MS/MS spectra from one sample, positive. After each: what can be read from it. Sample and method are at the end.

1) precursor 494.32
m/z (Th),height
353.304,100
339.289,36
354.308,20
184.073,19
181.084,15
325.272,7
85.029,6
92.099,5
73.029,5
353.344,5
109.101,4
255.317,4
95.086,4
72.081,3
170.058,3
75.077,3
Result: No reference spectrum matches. Formula: undetermined. Fragments with one fitting formula: 85.029 C4H5O2+. RT 18.3 min.

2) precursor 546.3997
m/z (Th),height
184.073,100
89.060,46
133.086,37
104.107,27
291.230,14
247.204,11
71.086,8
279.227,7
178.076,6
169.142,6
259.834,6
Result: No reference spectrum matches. Formula: undetermined. Fragments with one fitting formula: 133.086 C6H13O3+, 104.107 C5H14NO+, 89.060 C4H9O2+, 71.086 C5H11+. Often a marker: 133.086 (polyethylene glycol unit), 104.107 (choline), 89.060 (polyethylene glycol unit); isomers are possible. RT 18.3 min.

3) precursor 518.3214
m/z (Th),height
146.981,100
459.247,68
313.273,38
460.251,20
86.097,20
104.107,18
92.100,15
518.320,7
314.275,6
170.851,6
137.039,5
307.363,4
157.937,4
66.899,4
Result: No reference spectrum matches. Formula: undetermined. Fragments with one fitting formula: 104.107 C5H14NO+, 86.097 C5H12N+. Often a marker: 104.107 (choline), 86.097 (leucine or isoleucine immonium); isomers are possible. RT 18.4 min.

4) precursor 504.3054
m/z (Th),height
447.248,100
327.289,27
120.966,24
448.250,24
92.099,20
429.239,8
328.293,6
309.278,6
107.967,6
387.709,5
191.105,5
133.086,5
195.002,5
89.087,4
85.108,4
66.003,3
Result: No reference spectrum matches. Formula: undetermined. RT 18.4 min.

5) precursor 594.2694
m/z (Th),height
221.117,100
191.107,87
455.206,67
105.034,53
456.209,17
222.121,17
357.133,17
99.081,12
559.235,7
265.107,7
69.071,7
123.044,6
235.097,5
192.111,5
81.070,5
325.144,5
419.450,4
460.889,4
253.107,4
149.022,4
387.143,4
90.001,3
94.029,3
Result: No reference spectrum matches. Formula: undetermined. Fragments with one fitting formula: 99.081 C6H11O+, 69.071 C5H9+. RT 18.4 min.

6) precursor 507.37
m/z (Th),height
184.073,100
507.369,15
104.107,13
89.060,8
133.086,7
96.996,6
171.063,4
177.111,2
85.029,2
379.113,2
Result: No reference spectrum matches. Formula: undetermined. Fragments with one fitting formula: 133.086 C6H13O3+, 104.107 C5H14NO+, 89.060 C4H9O2+. RT 18.5 min.

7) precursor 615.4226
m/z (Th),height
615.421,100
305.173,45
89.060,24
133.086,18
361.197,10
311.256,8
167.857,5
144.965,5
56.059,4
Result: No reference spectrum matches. Formula: undetermined. Fragments with one fitting formula: 133.086 C6H13O3+, 89.060 C4H9O2+. Often a marker: 133.086 (polyethylene glycol unit), 89.060 (polyethylene glycol unit); isomers are possible. RT 18.5 min.

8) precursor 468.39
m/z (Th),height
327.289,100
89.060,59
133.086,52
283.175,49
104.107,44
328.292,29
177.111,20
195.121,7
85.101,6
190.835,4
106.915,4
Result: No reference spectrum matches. Formula: undetermined. Fragments with one fitting formula: 104.107 C5H14NO+, 89.060 C4H9O2+, 85.101 C6H13+. Often a marker: 104.107 (choline), 89.060 (polyethylene glycol unit); isomers are possible. RT 18.6 min.

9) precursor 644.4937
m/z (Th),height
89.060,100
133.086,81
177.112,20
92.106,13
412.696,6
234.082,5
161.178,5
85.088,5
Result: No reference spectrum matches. Formula: undetermined. Fragments with one fitting formula: 133.086 C6H13O3+, 89.060 C4H9O2+. Often a marker: 133.086 (polyethylene glycol unit), 89.060 (polyethylene glycol unit); isomers are possible. RT 18.6 min.

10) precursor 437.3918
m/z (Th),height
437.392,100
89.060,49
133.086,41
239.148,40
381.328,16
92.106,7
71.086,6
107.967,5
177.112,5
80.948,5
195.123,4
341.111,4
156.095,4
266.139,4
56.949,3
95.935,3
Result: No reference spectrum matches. Formula: undetermined. Fragments with one fitting formula: 89.060 C4H9O2+, 71.086 C5H11+. Often a marker: 89.060 (polyethylene glycol unit); isomers are possible. RT 18.6 min.

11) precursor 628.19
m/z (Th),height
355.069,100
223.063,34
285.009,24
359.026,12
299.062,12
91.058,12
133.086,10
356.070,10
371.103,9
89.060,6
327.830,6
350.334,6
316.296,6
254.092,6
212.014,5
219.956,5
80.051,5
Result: Likely siloxane background ion. Confidence 0.95. RT 18.7 min.

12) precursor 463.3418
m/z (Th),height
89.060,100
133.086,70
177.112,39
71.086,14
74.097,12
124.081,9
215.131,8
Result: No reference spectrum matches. Formula: undetermined. Fragments with one fitting formula: 89.060 C4H9O2+, 74.097 C4H12N+. Often a marker: 89.060 (polyethylene glycol unit); isomers are possible. RT 18.7 min.

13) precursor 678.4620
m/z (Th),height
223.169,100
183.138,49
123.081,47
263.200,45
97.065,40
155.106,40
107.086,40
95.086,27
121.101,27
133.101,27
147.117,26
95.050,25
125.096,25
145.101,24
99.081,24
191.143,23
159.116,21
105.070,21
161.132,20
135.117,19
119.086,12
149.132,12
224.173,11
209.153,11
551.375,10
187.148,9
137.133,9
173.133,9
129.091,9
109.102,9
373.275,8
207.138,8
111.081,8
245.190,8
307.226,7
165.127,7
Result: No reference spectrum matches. Formula: undetermined. Fragments with one fitting formula: 123.081 C8H11O+, 121.101 C9H13+, 107.086 C8H11+, 97.065 C6H9O+, 95.086 C7H11+. RT 18.7 min.

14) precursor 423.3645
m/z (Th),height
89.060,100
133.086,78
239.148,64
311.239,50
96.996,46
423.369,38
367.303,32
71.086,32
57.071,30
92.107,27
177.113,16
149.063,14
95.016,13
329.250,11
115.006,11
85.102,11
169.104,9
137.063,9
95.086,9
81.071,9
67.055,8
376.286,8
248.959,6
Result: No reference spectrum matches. Formula: undetermined. Fragments with one fitting formula: 133.086 C6H13O3+, 95.086 C7H11+, 89.060 C4H9O2+. Often a marker: 133.086 (polyethylene glycol unit), 89.060 (polyethylene glycol unit); isomers are possible. RT 18.7 min.

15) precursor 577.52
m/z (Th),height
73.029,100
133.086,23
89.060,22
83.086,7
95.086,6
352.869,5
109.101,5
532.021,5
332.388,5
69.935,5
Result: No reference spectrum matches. Formula: undetermined. Fragments with one fitting formula: 133.086 C6H13O3+, 109.101 C8H13+, 95.086 C7H11+, 89.060 C4H9O2+, 73.029 C3H5O2+. Often a marker: 133.086 (polyethylene glycol unit), 89.060 (polyethylene glycol unit); isomers are possible. RT 18.8 min.

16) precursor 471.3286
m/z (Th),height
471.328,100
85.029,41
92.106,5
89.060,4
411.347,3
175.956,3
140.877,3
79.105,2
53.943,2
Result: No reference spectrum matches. Formula: undetermined. Fragments with one fitting formula: 89.060 C4H9O2+, 85.029 C4H5O2+. RT 18.8 min.

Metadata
Species: Theonella swinhoei
Instrument: Q Exactive
Preparation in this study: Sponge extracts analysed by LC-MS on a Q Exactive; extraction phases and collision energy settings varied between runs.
Material: sponge tissue
Dataset: Theonella swinhoei (white chemotype)
